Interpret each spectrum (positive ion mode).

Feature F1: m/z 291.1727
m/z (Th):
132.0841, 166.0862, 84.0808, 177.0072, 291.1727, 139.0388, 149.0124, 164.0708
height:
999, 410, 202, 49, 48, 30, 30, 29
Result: Likely formula C13H26N2O3S ([M+H]+, ion C13H27N2O3S+). Class: Carboxylic acids and derivatives. RT = 3.1 min.
Assigned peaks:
  84.0808 = C5H10N+
  132.0841 = C6H14NS+
  291.1727 = C13H27N2O3S+ precursor

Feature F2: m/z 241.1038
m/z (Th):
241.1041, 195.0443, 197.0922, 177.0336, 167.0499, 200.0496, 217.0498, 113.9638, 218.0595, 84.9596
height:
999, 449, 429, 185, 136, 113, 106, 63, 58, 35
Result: No formula scored well. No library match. RT = 3.1 min

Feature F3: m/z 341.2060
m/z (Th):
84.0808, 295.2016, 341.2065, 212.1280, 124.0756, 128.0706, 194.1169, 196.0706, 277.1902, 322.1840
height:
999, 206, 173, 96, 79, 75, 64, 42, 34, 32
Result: Likely formula C17H28N2O5 ([M+H]+, ion C17H29N2O5+). RT = 3.1 min.
Assigned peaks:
  84.0808 = C5H10N+
  124.0756 = C7H10NO+
  128.0706 = C6H10NO2+
  194.1169 = C11H16NO2+
  212.1280 = C11H18NO3+
  295.2016 = C16H27N2O3+
  341.2065 = C17H29N2O5+ precursor

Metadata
Species: Panthera leo
Instrument: Q Exactive
Study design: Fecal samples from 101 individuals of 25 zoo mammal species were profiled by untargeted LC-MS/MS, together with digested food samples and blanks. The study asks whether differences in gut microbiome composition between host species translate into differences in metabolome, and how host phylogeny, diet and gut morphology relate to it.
Extract: 50% methanol
Method: LC-MS/MS, Q Exactive, DDA
Material: feces
Project: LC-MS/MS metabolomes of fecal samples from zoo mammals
Tags: Feces
Accession: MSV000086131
